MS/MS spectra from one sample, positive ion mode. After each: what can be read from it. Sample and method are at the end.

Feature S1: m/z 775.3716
+++ (over 33%) at m/z 399.182.
++ (8 to 33%) at m/z 229.048,279.072 [C10H15O9+],400.184.
+ (up to 8%) at m/z 91.057,137.102,279.112,394.210,423.171,757.303.
Ion C42H56NaO12+, likely [2M+Na]+ of C21H28O6; structure open. Class: Isocoumarans. Another ion of the same compound would help confirm this. (p = 0.74). Observed at 4.0 min.

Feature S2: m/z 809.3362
+++ (over 33%) at m/z 389.176.
++ (8 to 33%) at m/z 333.113 [C21H17O4+],390.180.
+ (up to 8%) at m/z 334.120.
Ion formula probably C50H49O10+. Another ion of the same compound would help confirm this. (p = 0.55). Observed at 4.4 min.

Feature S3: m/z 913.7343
+++ (over 33%) at m/z 95.085 [C7H11+],191.180 [C14H23+],203.182 [C15H23+],235.174,439.361 [C30H47O2+].
++ (8 to 33%) at m/z 147.119,149.134 [C11H17+],217.197 [C16H25+],411.367 [C29H47O+],457.367 [C30H49O3+].
Composition C60H97O6+; not identified further. A better scan would help confirm this. (p = 0.94). Observed at 4.8 min.

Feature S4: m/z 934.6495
+++ (over 33%) at m/z 163.112 [C11H15O+],219.176 [C15H23O+],415.176 [C23H27O7+],471.238 [C27H35O7+],527.300 [C31H43O7+].
++ (8 to 33%) at m/z 528.306,581.241 [C32H37O10+],637.303 [C36H45O10+],693.360 [C40H53O10+],749.426 [C44H61O10+ (loss of C12H27N)].
[M+NH4]+ of C56H84O10, probably CC(C)(C)c1cc(CCC(=O)OCC(CO)(COC(=O)CCc2cc(C(C)(C)C)c(O)c(C(C)(C)C)c2)COC(=O)CCc2cc(C(C)(C)C)c(O)c(C(C)(C)C)c2)cc(C(C)(C)C)c1O. (p = 0.74). Observed at 5.4 min.
Structure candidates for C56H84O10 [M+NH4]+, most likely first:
- 74% CC(C)(C)c1cc(CCC(=O)OCC(CO)(COC(=O)CCc2cc(C(C)(C)C)c(O)c(C(C)(C)C)c2)COC(=O)CCc2cc(C(C)(C)C)c(O)c(C(C)(C)C)c2)cc(C(C)(C)C)c1O
- 26% not listed

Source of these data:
Instrument: Maxis II HD Bruker q-TOF
Preparation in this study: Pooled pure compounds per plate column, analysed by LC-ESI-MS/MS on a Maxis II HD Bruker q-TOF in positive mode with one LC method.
Study design: A spectral library of natural product standards from the NIH NGC collection, analysed by untargeted LC-MS/MS in positive ionization mode. Each run is a pooled well of pure compounds from a 96-well plate, so there are no experimental groups to compare.
Run type: standard
Material: (2R)-8-ethyl-7-hydroxy-5-methoxy-2-methyl-2,3-dihydrochromen-4-one
Project: NIH NGC Natural Products 2406 Standards analyzed by untargeted LC-MS/MS in positive ionization mode - part 1
Tags: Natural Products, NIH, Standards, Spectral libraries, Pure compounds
